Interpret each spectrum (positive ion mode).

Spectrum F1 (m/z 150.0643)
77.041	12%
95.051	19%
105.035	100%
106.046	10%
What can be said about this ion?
Likely formula C7H7N3O ([M+H]+, ion C7H8N3O+). Some main peaks are unassigned, so the spectrum may be mixed. Elutes at 3.1 min.

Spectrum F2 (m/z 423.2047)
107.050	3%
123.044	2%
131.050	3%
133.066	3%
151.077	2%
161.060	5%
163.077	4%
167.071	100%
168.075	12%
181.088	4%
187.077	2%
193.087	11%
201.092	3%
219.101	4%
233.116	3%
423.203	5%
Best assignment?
[M+H]+ of C22H30O8; best candidate, uncertain: 5,5'-Dimethoxysecoisolariciresinol, COc1cc(CC(CO)C(CO)Cc2cc(OC)c(O)c(OC)c2)cc(OC)c1O. This scan alone may not settle the call. Elutes at 3.5 min.
Ranked candidates for C22H30O8 [M+H]+: 5,5'-Dimethoxysecoisolariciresinol, COc1cc(CC(CO)C(CO)Cc2cc(OC)c(O)c(OC)c2)cc(OC)c1O, p=53% | COc1cc(CC(O)C(O)CC(O)CCc2cc(OC)c(O)c(OC)c2)ccc1O, p=3% | other, p=44%
Assigned peaks: m/z 161.060 C10H9O2+ | m/z 163.077 C10H11O2+ | m/z 167.071 C9H11O3+ | m/z 181.088 C10H13O3+ | m/z 193.087 C11H13O3+ | m/z 423.203 C22H31O8+ precursor

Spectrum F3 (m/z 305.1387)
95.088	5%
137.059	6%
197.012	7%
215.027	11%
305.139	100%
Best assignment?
Ion formula probably C15H22NaO5+. This scan alone may not settle the call. Elutes at 3.9 min.

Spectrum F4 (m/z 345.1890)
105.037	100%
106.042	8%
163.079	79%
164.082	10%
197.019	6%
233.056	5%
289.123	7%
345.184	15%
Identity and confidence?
Candidate ion formulas, none certain: C21H29O2S+ 0.14. Elutes at 6.5 min.

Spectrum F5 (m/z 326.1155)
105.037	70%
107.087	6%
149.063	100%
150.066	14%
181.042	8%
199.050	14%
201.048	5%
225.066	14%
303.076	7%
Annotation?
Fragments with one fitting formula: 107.087 C8H11+. Candidate ion formulas, none certain: C14H20N3O4S+ 0.11. Elutes at 6.1 min.

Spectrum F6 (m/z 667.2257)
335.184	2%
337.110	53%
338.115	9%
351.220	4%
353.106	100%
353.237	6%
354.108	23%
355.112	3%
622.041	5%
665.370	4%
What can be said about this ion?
Candidate ion formulas, none certain: C31H39O16+ 0.36. Elutes at 5.2 min.

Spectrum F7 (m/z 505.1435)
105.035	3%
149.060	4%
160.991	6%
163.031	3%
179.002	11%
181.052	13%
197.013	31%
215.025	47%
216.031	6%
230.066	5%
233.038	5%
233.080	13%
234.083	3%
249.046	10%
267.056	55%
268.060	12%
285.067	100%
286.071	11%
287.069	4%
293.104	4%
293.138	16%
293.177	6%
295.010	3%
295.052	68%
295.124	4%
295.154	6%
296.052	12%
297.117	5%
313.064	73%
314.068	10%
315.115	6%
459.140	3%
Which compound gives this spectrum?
Likely iron adduct ion: FeC17H34N2O10Na+. Elutes at 3.8 min.

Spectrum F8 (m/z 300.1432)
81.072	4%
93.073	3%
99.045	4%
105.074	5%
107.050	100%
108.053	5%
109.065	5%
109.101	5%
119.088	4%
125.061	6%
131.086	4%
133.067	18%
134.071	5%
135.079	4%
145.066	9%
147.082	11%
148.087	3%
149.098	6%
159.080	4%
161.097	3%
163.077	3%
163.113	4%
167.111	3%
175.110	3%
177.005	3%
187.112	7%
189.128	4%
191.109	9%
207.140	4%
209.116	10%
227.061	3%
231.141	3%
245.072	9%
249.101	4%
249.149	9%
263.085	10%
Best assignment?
Likely calcium adduct ion: CaC17H24O2+. Elutes at 3.6 min.

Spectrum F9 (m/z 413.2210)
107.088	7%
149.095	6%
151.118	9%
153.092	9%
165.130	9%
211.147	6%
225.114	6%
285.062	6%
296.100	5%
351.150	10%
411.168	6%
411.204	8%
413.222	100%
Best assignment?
Ion formula probably C21H33O8+. This scan alone may not settle the call. Elutes at 4.4 min.

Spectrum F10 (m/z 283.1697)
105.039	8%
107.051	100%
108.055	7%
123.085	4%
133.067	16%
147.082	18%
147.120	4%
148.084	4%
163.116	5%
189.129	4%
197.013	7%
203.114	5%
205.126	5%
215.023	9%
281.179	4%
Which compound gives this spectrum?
Ion formula probably C19H23O2+. This scan alone may not settle the call. Elutes at 4.1 min.
Assigned peaks: m/z 107.051 C7H7O+ (C12H16O lost) | m/z 147.082 C10H11O+ (C9H12O lost) | m/z 189.129 C13H17O+ (C6H6O lost)

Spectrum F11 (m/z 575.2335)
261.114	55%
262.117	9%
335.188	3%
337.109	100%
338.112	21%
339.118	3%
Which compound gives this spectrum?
Ion formula probably C31H36NaO9+. Elutes at 4.7 min.
Assigned peaks: m/z 261.114 C15H17O4+

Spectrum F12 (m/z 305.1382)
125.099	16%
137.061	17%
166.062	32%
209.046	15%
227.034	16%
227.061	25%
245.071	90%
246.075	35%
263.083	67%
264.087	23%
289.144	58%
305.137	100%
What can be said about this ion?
Ion formula probably C15H22NaO5+. This scan alone may not settle the call. Some main peaks are unassigned, so the spectrum may be mixed. Elutes at 3.5 min.

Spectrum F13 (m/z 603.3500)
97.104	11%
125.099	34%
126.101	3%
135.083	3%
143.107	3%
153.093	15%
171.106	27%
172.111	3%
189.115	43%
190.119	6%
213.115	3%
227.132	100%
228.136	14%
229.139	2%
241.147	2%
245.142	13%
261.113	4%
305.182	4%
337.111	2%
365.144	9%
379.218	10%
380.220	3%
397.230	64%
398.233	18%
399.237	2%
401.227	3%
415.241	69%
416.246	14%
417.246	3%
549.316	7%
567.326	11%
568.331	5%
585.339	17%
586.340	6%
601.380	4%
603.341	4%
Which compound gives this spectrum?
Mass differences fit H2O to 585.339, 2 H2O to 567.326. Elutes at 5.8 min.

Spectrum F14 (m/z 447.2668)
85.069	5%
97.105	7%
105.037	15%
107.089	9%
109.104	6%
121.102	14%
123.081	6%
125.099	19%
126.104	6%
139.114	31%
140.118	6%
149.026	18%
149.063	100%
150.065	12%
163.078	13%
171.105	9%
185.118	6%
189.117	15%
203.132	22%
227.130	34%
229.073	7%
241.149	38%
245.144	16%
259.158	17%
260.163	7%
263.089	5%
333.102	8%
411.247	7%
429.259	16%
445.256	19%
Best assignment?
Mass differences fit H2O to 429.259. Fragments with one fitting formula: 139.114 C9H15O+, 121.102 C9H13+. Candidate ion formulas, none certain: C25H39N2O3S+ 0.13. Elutes at 5.1 min.

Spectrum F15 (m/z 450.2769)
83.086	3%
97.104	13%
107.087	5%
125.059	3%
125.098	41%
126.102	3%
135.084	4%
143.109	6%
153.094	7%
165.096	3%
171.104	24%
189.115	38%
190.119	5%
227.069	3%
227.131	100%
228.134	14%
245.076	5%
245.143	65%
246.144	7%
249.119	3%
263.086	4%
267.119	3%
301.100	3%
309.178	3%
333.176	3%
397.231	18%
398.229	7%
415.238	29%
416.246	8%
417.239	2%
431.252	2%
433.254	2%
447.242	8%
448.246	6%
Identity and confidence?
Mass differences fit H2O + NH3 to 415.238. Fragments with one fitting formula: 143.109 C8H15O2+, 125.098 C8H13O+. Candidate ion formulas, none certain: C24H40N3O3S+ 0.13. Elutes at 4.9 min.

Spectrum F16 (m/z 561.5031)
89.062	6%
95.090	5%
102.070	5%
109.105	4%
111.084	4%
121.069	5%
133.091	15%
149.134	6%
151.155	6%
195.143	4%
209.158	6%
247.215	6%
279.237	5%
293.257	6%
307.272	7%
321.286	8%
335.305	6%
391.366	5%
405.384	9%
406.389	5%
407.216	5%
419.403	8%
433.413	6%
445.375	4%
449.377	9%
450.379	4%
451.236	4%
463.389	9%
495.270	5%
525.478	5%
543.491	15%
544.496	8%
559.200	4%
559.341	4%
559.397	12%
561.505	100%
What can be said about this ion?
Mass differences fit H2O to 543.491, 2 H2O to 525.478. Fragments with one fitting formula: 149.134 C11H17+. Elutes at 6.9 min.

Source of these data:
Source: Homo sapiens
MS platform: maXis
Preparation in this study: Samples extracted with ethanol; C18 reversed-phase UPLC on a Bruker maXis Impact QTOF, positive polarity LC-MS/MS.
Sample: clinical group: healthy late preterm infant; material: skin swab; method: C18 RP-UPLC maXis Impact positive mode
